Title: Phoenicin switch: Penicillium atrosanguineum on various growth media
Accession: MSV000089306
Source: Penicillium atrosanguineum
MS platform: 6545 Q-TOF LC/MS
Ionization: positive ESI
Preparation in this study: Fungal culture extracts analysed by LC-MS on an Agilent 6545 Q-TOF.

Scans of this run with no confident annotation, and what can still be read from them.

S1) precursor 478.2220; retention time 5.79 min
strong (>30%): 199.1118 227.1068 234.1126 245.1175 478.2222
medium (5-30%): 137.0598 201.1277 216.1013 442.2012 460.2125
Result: C28H32NO6+; most likely C28H31NO6 as [M+H]+. No structure assigned.
Peak assignments: 478.2222 = C28H32NO6+ precursor; 460.2125 = C28H30NO5+ (H2O lost); 442.2012 = C28H28NO4+ (2 H2O lost); 245.1175 = C15H17O3+; 234.1126 = C13H16NO3+; 227.1068 = C15H15O2+; 216.1013 = C13H14NO2+; 201.1277 = C14H17O+; 199.1118 = C14H15O+; 137.0598 = C8H9O2+

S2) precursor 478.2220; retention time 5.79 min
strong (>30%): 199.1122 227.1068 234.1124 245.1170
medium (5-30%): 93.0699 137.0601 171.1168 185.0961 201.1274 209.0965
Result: Tentative composition C28H32NO6+.
Peak assignments: 245.1170 = C15H17O3+; 234.1124 = C13H16NO3+; 227.1068 = C15H15O2+; 209.0965 = C15H13O+; 201.1274 = C14H17O+; 199.1122 = C14H15O+; 185.0961 = C13H13O+; 171.1168 = C13H15+; 137.0601 = C8H9O2+; 93.0699 = C7H9+

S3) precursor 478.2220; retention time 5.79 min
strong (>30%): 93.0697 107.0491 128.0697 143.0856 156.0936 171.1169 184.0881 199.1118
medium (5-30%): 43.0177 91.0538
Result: Tentative composition C28H32NO6+. A better scan would help confirm this.
Peak assignments: 199.1118 = C14H15O+; 184.0881 = C13H12O+•; 171.1169 = C13H15+; 156.0936 = C12H12+•; 143.0856 = C11H11+; 128.0697 = C6H10NO2+; 107.0491 = C7H7O+; 93.0697 = C7H9+; 91.0538 = C7H7+; 43.0177 = C2H3O+

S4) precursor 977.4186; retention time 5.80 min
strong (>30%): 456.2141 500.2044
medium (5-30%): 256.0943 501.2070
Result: Tentative composition C56H62N2NaO12+.
Peak assignments: 456.2141 = C27H31NNaO4+; 256.0943 = C13H15NNaO3+

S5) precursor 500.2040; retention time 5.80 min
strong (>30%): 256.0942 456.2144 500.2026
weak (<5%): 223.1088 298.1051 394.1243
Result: Tentative composition C28H31NNaO6+. Another ion of the same compound would help confirm this.
Peak assignments: 500.2026 = C28H31NNaO6+ precursor; 456.2144 = C27H31NNaO4+ (CO2 lost); 256.0942 = C13H15NNaO3+

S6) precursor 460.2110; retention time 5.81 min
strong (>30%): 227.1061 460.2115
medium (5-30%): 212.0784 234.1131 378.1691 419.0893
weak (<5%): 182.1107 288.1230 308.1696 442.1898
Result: Tentative composition C28H30NO5+.
Peak assignments: 460.2115 = C28H30NO5+ precursor; 378.1691 = C23H24NO4+ (C5H6O lost); 288.1230 = C16H18NO4+; 234.1131 = C13H16NO3+; 227.1061 = C15H15O2+
Ranked candidates for C28H29NO5 [M+H]+: COc1ccc(C(NC(=O)COC(=O)C2(c3ccccc3)CCC2)c2ccc(OC)cc2)cc1: 0.16; not listed: 0.84

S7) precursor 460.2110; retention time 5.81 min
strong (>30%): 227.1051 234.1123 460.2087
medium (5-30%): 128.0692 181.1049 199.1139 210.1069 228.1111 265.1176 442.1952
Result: Tentative composition C28H30NO5+. Another ion of the same compound would help confirm this.

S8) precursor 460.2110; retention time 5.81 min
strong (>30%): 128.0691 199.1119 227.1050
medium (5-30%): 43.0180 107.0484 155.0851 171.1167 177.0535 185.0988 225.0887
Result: Ion formula C28H30NO5+; adduct and structure open. A better scan would help confirm this.
Peak assignments: 199.1119 = C14H15O+; 171.1167 = C13H15+; 155.0851 = C12H11+; 107.0484 = C7H7O+; 43.0180 = C2H3O+

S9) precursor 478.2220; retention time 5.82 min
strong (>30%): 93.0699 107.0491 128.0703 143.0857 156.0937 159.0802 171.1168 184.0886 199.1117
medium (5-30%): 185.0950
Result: Tentative composition C28H32NO6+. A better scan would help confirm this.
Peak assignments: 199.1117 = C14H15O+; 185.0950 = C13H13O+; 184.0886 = C13H12O+•; 171.1168 = C13H15+; 159.0802 = C11H11O+; 156.0937 = C12H12+•; 143.0857 = C11H11+; 128.0703 = C6H10NO2+; 107.0491 = C7H7O+; 93.0699 = C7H9+

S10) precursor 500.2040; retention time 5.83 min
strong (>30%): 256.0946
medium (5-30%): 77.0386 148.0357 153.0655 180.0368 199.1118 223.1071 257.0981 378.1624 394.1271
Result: Tentative composition C28H31NNaO6+. Another ion of the same compound would help confirm this.
Peak assignments: 256.0946 = C13H15NNaO3+; 199.1118 = C14H15O+; 77.0386 = C6H5+

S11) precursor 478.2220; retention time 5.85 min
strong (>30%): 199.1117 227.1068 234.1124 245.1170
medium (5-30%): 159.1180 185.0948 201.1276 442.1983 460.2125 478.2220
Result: C28H32NO6+; most likely C28H31NO6 as [M+H]+. No structure assigned.
Peak assignments: 478.2220 = C28H32NO6+ precursor; 460.2125 = C28H30NO5+ (H2O lost); 245.1170 = C15H17O3+; 234.1124 = C13H16NO3+; 227.1068 = C15H15O2+; 201.1276 = C14H17O+; 199.1117 = C14H15O+; 159.1180 = C12H15+

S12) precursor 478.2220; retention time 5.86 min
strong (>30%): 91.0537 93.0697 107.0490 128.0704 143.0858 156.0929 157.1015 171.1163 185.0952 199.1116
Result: Tentative composition C28H32NO6+. A better scan would help confirm this.
Peak assignments: 199.1116 = C14H15O+; 185.0952 = C13H13O+; 171.1163 = C13H15+; 157.1015 = C12H13+; 156.0929 = C12H12+•; 143.0858 = C11H11+; 128.0704 = C6H10NO2+; 107.0490 = C7H7O+; 93.0697 = C7H9+; 91.0537 = C7H7+

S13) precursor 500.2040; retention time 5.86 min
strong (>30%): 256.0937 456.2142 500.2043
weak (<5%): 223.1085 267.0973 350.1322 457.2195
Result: Tentative composition C28H31NNaO6+. Another ion of the same compound would help confirm this.
Peak assignments: 500.2043 = C28H31NNaO6+ precursor; 456.2142 = C27H31NNaO4+ (CO2 lost); 256.0937 = C13H15NNaO3+

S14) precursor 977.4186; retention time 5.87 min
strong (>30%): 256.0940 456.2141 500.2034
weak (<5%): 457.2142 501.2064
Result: Tentative composition C56H62N2NaO12+.
Peak assignments: 456.2141 = C27H31NNaO4+; 256.0940 = C13H15NNaO3+

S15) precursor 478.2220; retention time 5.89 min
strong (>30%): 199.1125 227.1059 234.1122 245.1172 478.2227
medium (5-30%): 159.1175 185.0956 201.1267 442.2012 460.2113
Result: C28H32NO6+; most likely C28H31NO6 as [M+H]+. No structure assigned.
Peak assignments: 478.2227 = C28H32NO6+ precursor; 460.2113 = C28H30NO5+ (H2O lost); 442.2012 = C28H28NO4+ (2 H2O lost); 245.1172 = C15H17O3+; 234.1122 = C13H16NO3+; 227.1059 = C15H15O2+; 201.1267 = C14H17O+; 199.1125 = C14H15O+; 185.0956 = C13H13O+; 159.1175 = C12H15+

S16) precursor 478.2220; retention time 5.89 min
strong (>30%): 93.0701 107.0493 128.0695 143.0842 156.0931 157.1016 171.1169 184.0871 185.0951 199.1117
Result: Tentative composition C28H32NO6+. A better scan would help confirm this.
Peak assignments: 199.1117 = C14H15O+; 185.0951 = C13H13O+; 171.1169 = C13H15+; 157.1016 = C12H13+; 156.0931 = C12H12+•; 107.0493 = C7H7O+; 93.0701 = C7H9+

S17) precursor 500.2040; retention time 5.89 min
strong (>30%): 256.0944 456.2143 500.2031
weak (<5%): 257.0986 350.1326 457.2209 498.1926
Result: Tentative composition C28H31NNaO6+. Another ion of the same compound would help confirm this.
Peak assignments: 500.2031 = C28H31NNaO6+ precursor; 456.2143 = C27H31NNaO4+ (CO2 lost); 256.0944 = C13H15NNaO3+

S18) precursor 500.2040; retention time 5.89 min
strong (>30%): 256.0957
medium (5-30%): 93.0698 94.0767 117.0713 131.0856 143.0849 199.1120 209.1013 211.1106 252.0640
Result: Tentative composition C28H31NNaO6+. Another ion of the same compound would help confirm this.
Peak assignments: 252.0640 = C13H11NNaO3+; 209.1013 = C8H17O6+; 199.1120 = C14H15O+; 143.0849 = C11H11+; 131.0856 = C10H11+; 93.0698 = C7H9+

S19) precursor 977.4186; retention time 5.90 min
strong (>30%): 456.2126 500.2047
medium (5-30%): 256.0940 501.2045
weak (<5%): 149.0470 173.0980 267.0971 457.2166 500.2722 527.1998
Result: Tentative composition C56H62N2NaO12+.
Peak assignments: 256.0940 = C13H15NNaO3+

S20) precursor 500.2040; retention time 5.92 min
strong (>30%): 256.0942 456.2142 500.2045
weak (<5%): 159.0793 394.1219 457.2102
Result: Tentative composition C28H31NNaO6+. Another ion of the same compound would help confirm this.
Peak assignments: 500.2045 = C28H31NNaO6+ precursor; 456.2142 = C27H31NNaO4+ (CO2 lost); 256.0942 = C13H15NNaO3+

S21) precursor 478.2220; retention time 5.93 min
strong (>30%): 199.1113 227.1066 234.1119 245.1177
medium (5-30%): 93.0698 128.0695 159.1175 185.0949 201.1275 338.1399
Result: C28H32NO6+; most likely C28H31NO6 as [M+H]+. No structure assigned.
Peak assignments: 338.1399 = C20H20NO4+; 245.1177 = C15H17O3+; 234.1119 = C13H16NO3+; 227.1066 = C15H15O2+; 201.1275 = C14H17O+; 199.1113 = C14H15O+; 159.1175 = C12H15+; 93.0698 = C7H9+

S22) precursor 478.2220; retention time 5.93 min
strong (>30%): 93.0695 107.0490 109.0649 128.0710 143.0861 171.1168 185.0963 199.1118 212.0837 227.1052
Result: Tentative composition C28H32NO6+. A better scan would help confirm this.
Peak assignments: 212.0837 = C14H12O2+•; 199.1118 = C14H15O+; 185.0963 = C13H13O+; 171.1168 = C13H15+; 143.0861 = C11H11+; 128.0710 = C6H10NO2+; 109.0649 = C7H9O+; 107.0490 = C7H7O+; 93.0695 = C7H9+

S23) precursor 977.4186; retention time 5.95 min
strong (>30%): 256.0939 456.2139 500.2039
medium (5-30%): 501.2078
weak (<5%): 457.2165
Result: Tentative composition C56H62N2NaO12+.
Peak assignments: 456.2139 = C27H31NNaO4+; 256.0939 = C13H15NNaO3+

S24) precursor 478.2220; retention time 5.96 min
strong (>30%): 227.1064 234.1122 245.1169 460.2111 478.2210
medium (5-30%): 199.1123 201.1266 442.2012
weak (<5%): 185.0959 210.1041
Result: C28H32NO6+; most likely C28H31NO6 as [M+H]+. No structure assigned.
Peak assignments: 478.2210 = C28H32NO6+ precursor; 460.2111 = C28H30NO5+ (H2O lost); 442.2012 = C28H28NO4+ (2 H2O lost); 245.1169 = C15H17O3+; 234.1122 = C13H16NO3+; 227.1064 = C15H15O2+; 201.1266 = C14H17O+; 199.1123 = C14H15O+

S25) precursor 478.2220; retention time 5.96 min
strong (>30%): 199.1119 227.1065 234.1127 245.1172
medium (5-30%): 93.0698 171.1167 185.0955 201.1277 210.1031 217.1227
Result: Tentative composition C28H32NO6+.
Peak assignments: 245.1172 = C15H17O3+; 234.1127 = C13H16NO3+; 227.1065 = C15H15O2+; 217.1227 = C14H17O2+; 201.1277 = C14H17O+; 199.1119 = C14H15O+; 185.0955 = C13H13O+; 171.1167 = C13H15+; 93.0698 = C7H9+

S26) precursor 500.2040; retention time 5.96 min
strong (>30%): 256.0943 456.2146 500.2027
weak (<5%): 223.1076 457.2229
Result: Tentative composition C28H31NNaO6+. Another ion of the same compound would help confirm this.
Peak assignments: 500.2027 = C28H31NNaO6+ precursor; 456.2146 = C27H31NNaO4+ (CO2 lost); 256.0943 = C13H15NNaO3+

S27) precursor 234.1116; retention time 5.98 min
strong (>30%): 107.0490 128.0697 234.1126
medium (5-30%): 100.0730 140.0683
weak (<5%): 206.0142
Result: C13H16NO3+; most likely C13H15NO3 as [M+H]+. No structure assigned.
Peak assignments: 234.1126 = C13H16NO3+ precursor; 128.0697 = C6H10NO2+; 107.0490 = C7H7O+
Ranked candidates for C13H15NO3 [M+H]+: CC(=O)C1CCC(=O)N1Cc1ccccc1O (in silico): 0.06; CC1(C)CC(=O)N(Cc2ccc(O)cc2)C1=O: 0.04; not listed: 0.90

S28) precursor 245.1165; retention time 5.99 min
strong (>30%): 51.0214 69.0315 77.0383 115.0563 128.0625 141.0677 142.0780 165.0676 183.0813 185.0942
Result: Ion formula C15H17O3+; adduct and structure open.
Peak assignments: 183.0813 = C13H11O+ (C2H6O2 lost); 142.0780 = C11H10+•; 128.0625 = C10H8+•; 77.0383 = C6H5+

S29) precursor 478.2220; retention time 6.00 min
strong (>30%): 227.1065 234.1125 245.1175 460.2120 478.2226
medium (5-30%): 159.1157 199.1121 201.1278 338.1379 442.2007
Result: C28H32NO6+; most likely C28H31NO6 as [M+H]+. No structure assigned.
Peak assignments: 478.2226 = C28H32NO6+ precursor; 460.2120 = C28H30NO5+ (H2O lost); 442.2007 = C28H28NO4+ (2 H2O lost); 338.1379 = C20H20NO4+; 245.1175 = C15H17O3+; 234.1125 = C13H16NO3+; 227.1065 = C15H15O2+; 201.1278 = C14H17O+; 199.1121 = C14H15O+

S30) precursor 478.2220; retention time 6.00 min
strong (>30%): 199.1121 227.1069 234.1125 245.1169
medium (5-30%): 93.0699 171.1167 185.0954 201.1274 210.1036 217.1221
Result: C28H32NO6+; most likely C28H31NO6 as [M+H]+. No structure assigned.
Peak assignments: 245.1169 = C15H17O3+; 234.1125 = C13H16NO3+; 227.1069 = C15H15O2+; 217.1221 = C14H17O2+; 201.1274 = C14H17O+; 199.1121 = C14H15O+; 185.0954 = C13H13O+; 171.1167 = C13H15+; 93.0699 = C7H9+
